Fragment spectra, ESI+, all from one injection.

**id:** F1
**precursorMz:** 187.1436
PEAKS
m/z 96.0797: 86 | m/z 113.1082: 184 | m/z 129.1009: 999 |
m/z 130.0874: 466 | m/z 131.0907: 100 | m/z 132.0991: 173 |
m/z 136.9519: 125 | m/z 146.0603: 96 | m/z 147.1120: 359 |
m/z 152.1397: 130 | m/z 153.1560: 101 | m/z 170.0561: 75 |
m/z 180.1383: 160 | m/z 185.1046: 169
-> Tentative composition C9H19N2O2+. Eluted at 235 s.

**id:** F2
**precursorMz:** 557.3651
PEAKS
m/z 129.1016: 560 (C6H13N2O+) | m/z 185.1643: 160 (C10H21N2O+) | m/z 229.1541: 151 (C11H21N2O3+) |
m/z 230.1491: 999 (C10H20N3O3+) | m/z 256.1650: 350 (C12H22N3O3+) | m/z 311.2065: 333 (C15H27N4O3+) |
m/z 329.2173: 941 (C15H29N4O4+) | m/z 330.2204: 180 | m/z 341.2534: 166 (C17H33N4O3+) |
m/z 369.2481: 452 (C18H33N4O4+) | m/z 414.3056: 152 (C20H40N5O4+) | m/z 442.3009: 595 (C21H40N5O5+) |
m/z 443.3039: 151 | m/z 557.3625: 161 (C26H49N6O7+ (precursor))
-> [M+H]+ of C26H48N6O7; a weak lead is CCC(C)C(NC(=O)C(NC(=O)C(CCCCN)NC(=O)C(N)C(C)O)C(C)C)C(=O)N1CCCC1C(=O)O or something close to it. Eluted at 228 s.
Structure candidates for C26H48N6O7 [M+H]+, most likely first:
CCC(C)C(NC(=O)C(NC(=O)C(CCCCN)NC(=O)C(N)C(C)O)C(C)C)C(=O)N1CCCC1C(=O)O 0.37
none of these 0.63

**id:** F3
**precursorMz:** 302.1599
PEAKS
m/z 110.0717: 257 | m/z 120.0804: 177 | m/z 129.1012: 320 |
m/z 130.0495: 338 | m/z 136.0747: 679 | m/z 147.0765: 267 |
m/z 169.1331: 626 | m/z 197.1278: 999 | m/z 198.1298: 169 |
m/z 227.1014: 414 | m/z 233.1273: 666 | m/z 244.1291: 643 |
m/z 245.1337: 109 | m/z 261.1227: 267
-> Low-mass fragments fit 169.1331 C9H17N2O+, 130.0495 C5H8NO3+, 120.0804 C8H10N+. Possible markers: 120.0804 (phenylalanine immonium). Eluted at 234 s.

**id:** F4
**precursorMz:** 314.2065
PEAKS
m/z 98.0971: 111 | m/z 112.1112: 300 (C7H14N+) | m/z 113.1127: 26 |
m/z 118.0859: 31 | m/z 120.0800: 121 (C8H10N+) | m/z 130.0639: 25 |
m/z 141.1372: 74 (C8H17N2+) | m/z 144.0793: 35 | m/z 155.1176: 999 (C8H15N2O+) |
m/z 156.1204: 63 | m/z 169.1326: 183 (C9H17N2O+) | m/z 197.1279: 112 (C10H17N2O2+) |
m/z 201.1232: 681 (C9H17N2O3+) | m/z 202.1242: 77
-> C15H28N3O4+; most likely C15H27N3O4 as [M+H]+. No structure assigned. Likely class: Carboxylic acids and derivatives. Eluted at 268 s.

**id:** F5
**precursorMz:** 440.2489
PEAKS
m/z 110.0704: 211 (C5H8N3+) | m/z 120.0788: 229 | m/z 129.1028: 214 |
m/z 136.0757: 152 (C8H10NO+) | m/z 141.1005: 160 | m/z 147.0759: 321 (C5H11N2O3+) |
m/z 155.1172: 148 (C8H15N2O+) | m/z 169.1330: 254 (C9H17N2O+) | m/z 183.1116: 166 (C9H15N2O2+) |
m/z 183.1479: 359 (C10H19N2O+) | m/z 200.1375: 473 (C9H18N3O2+) | m/z 211.1428: 186 (C11H19N2O2+) |
m/z 229.1541: 282 (C11H21N2O3+) | m/z 244.1285: 999 (C10H18N3O4+)
-> Tentative composition C20H34N5O6+. Eluted at 257 s.

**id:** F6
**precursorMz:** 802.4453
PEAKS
m/z 233.1275: 47 (C13H17N2O2+) | m/z 244.1281: 999 | m/z 245.1308: 120 |
m/z 261.1222: 77 (C14H17N2O3+) | m/z 281.1951: 45 | m/z 299.2061: 108 (C14H27N4O3+) |
m/z 407.1913: 62 | m/z 504.2438: 351 (C24H34N5O7+) | m/z 505.2464: 96 |
m/z 531.3276: 55 | m/z 559.3225: 209 | m/z 560.3244: 62 |
m/z 603.3126: 45 | m/z 802.4455: 626 (C38H60N9O10+ (precursor))
-> [M+H]+ of C38H59N9O10; a weak lead is CC(NC(=O)C(N)CCCCN)C(=O)NC(C(=O)N1CCCC1C(=O)NC(Cc1ccc(O)cc1)C(=O)N1CCCC1C(=O)NC(CCC(N)=O)C(=O)O)C(C)C or something close to it. Likely class: Carboxylic acids and derivatives. Eluted at 224 s.
Structure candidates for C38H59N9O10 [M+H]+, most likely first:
CC(NC(=O)C(N)CCCCN)C(=O)NC(C(=O)N1CCCC1C(=O)NC(Cc1ccc(O)cc1)C(=O)N1CCCC1C(=O)NC(CCC(N)=O)C(=O)O)C(C)C 0.52
CC(N)C(=O)NC(CCCCN)C(=O)NC(C(=O)N1CCCC1C(=O)NC(Cc1ccc(O)cc1)C(=O)N1CCCC1C(=O)NC(CCC(N)=O)C(=O)O)C(C)C (in silico) 0.04
none of these 0.44

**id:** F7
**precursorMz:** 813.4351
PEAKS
m/z 183.1491: 242 (C10H19N2O+) | m/z 211.1431: 379 (C11H19N2O2+) | m/z 217.1181: 521 |
m/z 229.1537: 336 (C11H21N2O3+) | m/z 244.1286: 437 | m/z 294.1801: 195 (C15H24N3O3+) |
m/z 312.1908: 958 | m/z 313.1934: 175 | m/z 318.1650: 458 |
m/z 528.3021: 999 | m/z 529.3037: 265 | m/z 597.3239: 556 |
m/z 598.3274: 170 | m/z 813.4336: 187 (C36H61N8O13+ (precursor))
-> C36H61N8O13+; most likely C36H60N8O13 as [M+H]+. No structure assigned. Eluted at 278 s.

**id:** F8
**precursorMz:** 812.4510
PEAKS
m/z 183.1482: 157 (C10H19N2O+) | m/z 186.0864: 280 (C7H12N3O3+) | m/z 211.1440: 262 (C11H19N2O2+) |
m/z 217.1179: 519 | m/z 245.1129: 94 | m/z 285.1548: 480 |
m/z 294.1804: 113 (C15H24N3O3+) | m/z 312.1909: 971 | m/z 313.1938: 178 |
m/z 318.1653: 409 | m/z 528.3026: 999 | m/z 529.3053: 291 |
m/z 596.3413: 185 | m/z 812.4518: 139 (C36H62N9O12+ (precursor))
-> C36H62N9O12+; most likely C36H61N9O12 as [M+H]+. No structure assigned. Eluted at 248 s.

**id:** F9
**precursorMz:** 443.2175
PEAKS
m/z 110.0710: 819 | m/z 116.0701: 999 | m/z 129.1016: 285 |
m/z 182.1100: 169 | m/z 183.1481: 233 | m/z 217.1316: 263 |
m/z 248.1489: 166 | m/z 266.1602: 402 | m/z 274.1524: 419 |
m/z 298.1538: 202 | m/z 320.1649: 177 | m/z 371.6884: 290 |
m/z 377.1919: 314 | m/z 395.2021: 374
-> Low-mass fragments fit 129.1016 C6H13N2O+, 116.0701 C5H10NO2+. Eluted at 242 s.

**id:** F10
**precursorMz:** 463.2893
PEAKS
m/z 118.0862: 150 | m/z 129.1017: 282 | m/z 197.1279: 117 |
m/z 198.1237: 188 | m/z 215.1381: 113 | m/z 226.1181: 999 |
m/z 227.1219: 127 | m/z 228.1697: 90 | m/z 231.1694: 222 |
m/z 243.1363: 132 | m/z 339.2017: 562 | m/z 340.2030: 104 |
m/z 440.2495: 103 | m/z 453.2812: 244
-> Low-mass fragments fit 129.1017 C6H13N2O+, 118.0862 C5H12NO2+. Eluted at 269 s.

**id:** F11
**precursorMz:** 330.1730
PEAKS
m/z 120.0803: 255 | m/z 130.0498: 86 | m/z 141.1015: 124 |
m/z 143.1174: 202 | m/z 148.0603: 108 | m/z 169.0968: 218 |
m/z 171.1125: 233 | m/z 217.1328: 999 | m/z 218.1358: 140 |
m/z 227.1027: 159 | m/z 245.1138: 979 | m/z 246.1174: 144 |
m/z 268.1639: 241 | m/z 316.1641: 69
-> Low-mass fragments fit 143.1174 C7H15N2O+, 141.1015 C7H13N2O+, 130.0498 C5H8NO3+, 120.0803 C8H10N+. Possible markers: 120.0803 (phenylalanine immonium). Eluted at 264 s.

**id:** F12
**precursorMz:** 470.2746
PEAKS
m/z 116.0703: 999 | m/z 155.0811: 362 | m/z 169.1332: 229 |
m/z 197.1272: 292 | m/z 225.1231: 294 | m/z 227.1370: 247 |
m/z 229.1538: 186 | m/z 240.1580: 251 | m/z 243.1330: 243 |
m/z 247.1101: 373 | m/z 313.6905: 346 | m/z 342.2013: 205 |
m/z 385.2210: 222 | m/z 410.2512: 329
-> Precursor loses C2H4O2 to 410.2512. Low-mass fragments fit 169.1332 C9H17N2O+, 116.0703 C5H10NO2+. Eluted at 268 s.

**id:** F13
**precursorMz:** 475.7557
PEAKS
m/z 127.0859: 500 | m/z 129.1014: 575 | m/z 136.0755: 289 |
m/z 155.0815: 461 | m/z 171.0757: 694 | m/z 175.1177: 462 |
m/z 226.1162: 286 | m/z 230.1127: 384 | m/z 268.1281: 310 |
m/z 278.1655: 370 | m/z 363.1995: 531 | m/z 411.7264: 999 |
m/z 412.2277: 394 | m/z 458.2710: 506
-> Low-mass fragments fit 171.0757 C7H11N2O3+, 136.0755 C8H10NO+, 127.0859 C6H11N2O+. Possible markers: 136.0755 (tyrosine immonium). Eluted at 226 s.

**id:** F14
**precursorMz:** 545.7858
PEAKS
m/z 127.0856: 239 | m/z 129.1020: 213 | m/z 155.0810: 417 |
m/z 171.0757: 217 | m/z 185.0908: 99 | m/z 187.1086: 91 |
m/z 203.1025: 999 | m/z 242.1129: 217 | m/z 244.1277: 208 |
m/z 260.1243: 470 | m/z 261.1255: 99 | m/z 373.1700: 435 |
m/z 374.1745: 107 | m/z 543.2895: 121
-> Low-mass fragments fit 171.0757 C7H11N2O3+, 155.0810 C7H11N2O2+, 129.1020 C6H13N2O+. Eluted at 221 s.

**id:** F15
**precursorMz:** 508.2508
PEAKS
m/z 110.0709: 999 (C5H8N3+) | m/z 120.0802: 187 (C8H10N+) | m/z 129.1020: 174 (C6H13N2O+) |
m/z 141.1019: 189 (C7H13N2O+) | m/z 169.0966: 246 (C8H13N2O2+) | m/z 185.0913: 174 (C8H13N2O3+) |
m/z 207.1120: 245 (C11H15N2O2+) | m/z 209.1014: 180 | m/z 227.1127: 748 (C9H15N4O3+) |
m/z 256.1295: 163 (C12H14N7+) | m/z 391.2082: 345 | m/z 419.2023: 217 (C19H27N6O5+) |
m/z 437.2038: 152 | m/z 508.2482: 399 (C22H34N7O7+ (precursor))
-> C22H34N7O7+; most likely C22H33N7O7 as [M+H]+. No structure assigned. A better scan would help confirm this. Eluted at 232 s.
Structure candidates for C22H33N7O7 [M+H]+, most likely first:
CCC(C)C(NC(=O)CNC(=O)C1CCC(=O)N1)C(=O)NC(Cc1cnc[nH]1)C(=O)NC(C)C(=O)O (in silico) 0.17
none of these 0.83

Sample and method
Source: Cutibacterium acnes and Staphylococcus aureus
MS platform: maXis
Medium: BHI liquid medium
Setting: anaerobic culture
Treatment: coculture
Material: culture supernatant XAD16 extract
Method: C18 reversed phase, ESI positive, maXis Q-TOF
Strain: KPA171202 and JE2
Project: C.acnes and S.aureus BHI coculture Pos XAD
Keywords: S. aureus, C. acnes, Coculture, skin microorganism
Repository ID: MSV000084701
